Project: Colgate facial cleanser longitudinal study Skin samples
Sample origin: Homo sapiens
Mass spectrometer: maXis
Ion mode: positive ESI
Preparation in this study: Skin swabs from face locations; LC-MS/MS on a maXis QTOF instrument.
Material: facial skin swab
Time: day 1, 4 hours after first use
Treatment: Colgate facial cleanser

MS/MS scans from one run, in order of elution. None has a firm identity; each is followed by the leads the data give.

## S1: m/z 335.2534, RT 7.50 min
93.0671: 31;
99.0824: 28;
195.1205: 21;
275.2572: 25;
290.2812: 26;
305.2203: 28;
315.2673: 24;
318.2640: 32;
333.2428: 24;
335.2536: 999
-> Tentative composition C19H36NaO3+. Another ion of the same compound would help confirm this.

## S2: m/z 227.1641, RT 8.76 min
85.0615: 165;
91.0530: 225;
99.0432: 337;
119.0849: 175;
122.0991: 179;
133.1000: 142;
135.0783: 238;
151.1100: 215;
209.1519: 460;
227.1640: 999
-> C13H23O3+; most likely C13H22O3 as [M+H]+. No structure assigned. Confidence 0.71.
Annotated peaks: m/z 227.1640 C13H23O3+ precursor; m/z 209.1519 C13H21O2+; m/z 133.1000 C10H13+; m/z 119.0849 C9H11+; m/z 99.0432 C5H7O2+; m/z 91.0530 C7H7+
Possible structures for C13H22O3 [M+H]+ (probability): 6,6-dimethyl-2,5,10-undecanetrione, CC(=O)CCCC(C)(C)C(=O)CCC(C)=O 0.05; CC(=O)CCC1C2(C)COC1(C)CC(O)C2 0.05; not listed 0.90

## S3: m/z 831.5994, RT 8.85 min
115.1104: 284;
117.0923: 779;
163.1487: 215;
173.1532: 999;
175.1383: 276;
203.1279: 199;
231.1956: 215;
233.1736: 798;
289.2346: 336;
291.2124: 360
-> Tentatively CC(O)COC(C)COC(C)COC(C)COC(C)COC(C)COC(C)COC(C)COC(C)COC(C)COC(C)COC(C)COC(C)COC(C)CO (C42H86O15, [M+H]+). A better scan would help confirm this. Confidence 0.67.
Annotated peaks: m/z 291.2124 C22H27+; m/z 289.2346 C16H33O4+; m/z 233.1736 C12H25O4+; m/z 231.1956 C13H27O3+; m/z 203.1279 C10H19O4+; m/z 173.1532 C10H21O2+; m/z 163.1487 C12H19+; m/z 115.1104 C7H15O+
Possible structures for C42H86O15 [M+H]+ (probability): CC(O)COC(C)COC(C)COC(C)COC(C)COC(C)COC(C)COC(C)COC(C)COC(C)COC(C)COC(C)COC(C)COC(C)CO 0.67; not listed 0.33

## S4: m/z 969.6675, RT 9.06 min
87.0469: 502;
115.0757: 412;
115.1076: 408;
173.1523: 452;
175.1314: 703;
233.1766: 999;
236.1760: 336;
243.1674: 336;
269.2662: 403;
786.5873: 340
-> Tentative composition C48H98NaO17+. Another ion of the same compound would help confirm this.

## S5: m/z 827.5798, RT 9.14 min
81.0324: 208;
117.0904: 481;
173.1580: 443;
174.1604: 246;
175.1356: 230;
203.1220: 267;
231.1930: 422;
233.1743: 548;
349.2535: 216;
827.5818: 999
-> Small ions: 174.1604 C8H20N3O+.

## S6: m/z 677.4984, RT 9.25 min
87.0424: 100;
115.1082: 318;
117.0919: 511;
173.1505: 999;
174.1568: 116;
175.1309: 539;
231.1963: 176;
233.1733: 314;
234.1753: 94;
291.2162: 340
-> Small ions: 117.0919 C6H13O2+.
